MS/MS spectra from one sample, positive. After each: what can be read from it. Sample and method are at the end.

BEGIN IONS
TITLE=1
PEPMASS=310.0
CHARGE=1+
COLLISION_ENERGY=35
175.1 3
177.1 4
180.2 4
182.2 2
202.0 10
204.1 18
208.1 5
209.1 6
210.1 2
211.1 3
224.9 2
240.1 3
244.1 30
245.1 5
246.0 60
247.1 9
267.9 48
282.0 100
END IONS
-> Reads as inorganic or metal-containing ion. This scan alone may not settle the call. Observed at 56.2 min.

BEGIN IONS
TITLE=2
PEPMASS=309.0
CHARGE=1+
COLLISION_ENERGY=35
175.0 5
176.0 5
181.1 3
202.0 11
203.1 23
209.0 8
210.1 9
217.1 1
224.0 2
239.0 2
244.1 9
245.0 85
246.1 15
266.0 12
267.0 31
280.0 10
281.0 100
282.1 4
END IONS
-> Reads as inorganic or metal-containing ion. This scan alone may not settle the call. Observed at 56.2 min.

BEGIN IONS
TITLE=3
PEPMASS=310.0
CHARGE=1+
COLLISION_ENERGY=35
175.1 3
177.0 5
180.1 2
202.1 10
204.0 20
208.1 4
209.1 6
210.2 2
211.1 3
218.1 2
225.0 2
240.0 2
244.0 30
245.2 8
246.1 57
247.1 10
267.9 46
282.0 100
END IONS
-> Reads as inorganic or metal-containing ion. This scan alone may not settle the call. Observed at 56.1 min.

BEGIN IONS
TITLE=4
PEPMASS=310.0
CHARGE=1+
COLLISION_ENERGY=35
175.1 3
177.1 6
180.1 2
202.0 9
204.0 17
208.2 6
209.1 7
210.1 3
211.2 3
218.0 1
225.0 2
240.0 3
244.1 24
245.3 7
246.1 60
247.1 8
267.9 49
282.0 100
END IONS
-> Reads as inorganic or metal-containing ion. This scan alone may not settle the call. Observed at 56.2 min.

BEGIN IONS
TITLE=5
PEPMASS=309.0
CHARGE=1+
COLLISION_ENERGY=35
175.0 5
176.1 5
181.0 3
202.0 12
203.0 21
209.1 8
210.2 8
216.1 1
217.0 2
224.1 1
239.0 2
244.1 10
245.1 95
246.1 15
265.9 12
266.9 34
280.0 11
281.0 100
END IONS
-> Reads as inorganic or metal-containing ion. This scan alone may not settle the call. Observed at 56.1 min.

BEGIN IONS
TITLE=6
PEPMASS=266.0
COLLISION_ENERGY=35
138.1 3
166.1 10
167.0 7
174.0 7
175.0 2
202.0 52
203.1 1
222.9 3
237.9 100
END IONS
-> Reads as inorganic or metal-containing ion. This scan alone may not settle the call. Observed at 56.2 min.

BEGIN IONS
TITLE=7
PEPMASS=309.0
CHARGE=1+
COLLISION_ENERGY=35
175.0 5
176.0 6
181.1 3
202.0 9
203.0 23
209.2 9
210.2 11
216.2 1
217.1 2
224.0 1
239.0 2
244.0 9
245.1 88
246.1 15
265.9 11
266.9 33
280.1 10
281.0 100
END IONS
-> Reads as inorganic or metal-containing ion. This scan alone may not settle the call. Observed at 56.2 min.

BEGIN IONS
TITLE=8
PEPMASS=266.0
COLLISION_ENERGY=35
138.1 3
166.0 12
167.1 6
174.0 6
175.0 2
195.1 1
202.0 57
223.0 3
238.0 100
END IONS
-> Reads as inorganic or metal-containing ion. This scan alone may not settle the call. Observed at 56.2 min.

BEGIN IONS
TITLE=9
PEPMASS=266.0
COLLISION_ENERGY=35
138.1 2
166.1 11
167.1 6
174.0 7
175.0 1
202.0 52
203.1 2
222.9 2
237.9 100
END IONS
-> Reads as inorganic or metal-containing ion. Observed at 56.2 min.

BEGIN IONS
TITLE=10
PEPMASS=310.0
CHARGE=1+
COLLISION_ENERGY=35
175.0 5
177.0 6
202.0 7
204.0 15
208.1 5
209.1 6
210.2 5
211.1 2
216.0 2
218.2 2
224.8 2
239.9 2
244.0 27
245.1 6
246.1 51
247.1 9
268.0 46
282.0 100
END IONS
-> Reads as inorganic or metal-containing ion. This scan alone may not settle the call. Observed at 56.2 min.

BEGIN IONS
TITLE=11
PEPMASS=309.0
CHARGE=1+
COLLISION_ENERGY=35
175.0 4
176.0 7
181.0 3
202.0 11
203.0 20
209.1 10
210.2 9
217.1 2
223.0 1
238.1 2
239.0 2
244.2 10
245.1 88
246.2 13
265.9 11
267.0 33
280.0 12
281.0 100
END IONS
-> Reads as inorganic or metal-containing ion. This scan alone may not settle the call. Observed at 56.2 min.

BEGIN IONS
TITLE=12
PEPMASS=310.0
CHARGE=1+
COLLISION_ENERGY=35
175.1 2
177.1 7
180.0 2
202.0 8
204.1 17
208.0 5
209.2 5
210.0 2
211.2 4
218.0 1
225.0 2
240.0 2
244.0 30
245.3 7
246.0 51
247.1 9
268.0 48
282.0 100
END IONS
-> Reads as inorganic or metal-containing ion. This scan alone may not settle the call. Observed at 56.1 min.

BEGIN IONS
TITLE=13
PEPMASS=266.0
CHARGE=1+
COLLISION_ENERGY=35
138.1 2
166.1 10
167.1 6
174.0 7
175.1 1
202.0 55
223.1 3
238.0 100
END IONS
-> Reads as inorganic or metal-containing ion. This scan alone may not settle the call. Observed at 56.2 min.

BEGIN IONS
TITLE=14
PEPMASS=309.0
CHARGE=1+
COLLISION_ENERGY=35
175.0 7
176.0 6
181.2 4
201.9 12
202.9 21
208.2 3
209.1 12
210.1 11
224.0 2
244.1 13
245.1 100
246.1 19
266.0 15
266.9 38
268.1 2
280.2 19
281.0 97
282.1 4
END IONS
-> Reads as inorganic or metal-containing ion. This scan alone may not settle the call. Observed at 56.2 min.

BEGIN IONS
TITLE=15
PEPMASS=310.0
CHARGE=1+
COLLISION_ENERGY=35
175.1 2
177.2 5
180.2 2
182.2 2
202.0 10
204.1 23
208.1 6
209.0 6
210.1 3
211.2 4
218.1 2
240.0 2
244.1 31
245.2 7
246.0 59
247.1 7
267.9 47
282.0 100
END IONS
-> Reads as inorganic or metal-containing ion. This scan alone may not settle the call. Observed at 56.3 min.

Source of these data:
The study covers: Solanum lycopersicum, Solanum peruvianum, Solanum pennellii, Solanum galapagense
Instrument: LTQ-FT (Thermo Fisher Scientific)
Sample: organism: Solanum lycopersicum; tissue: fruit; cultivar: Furikoma
Data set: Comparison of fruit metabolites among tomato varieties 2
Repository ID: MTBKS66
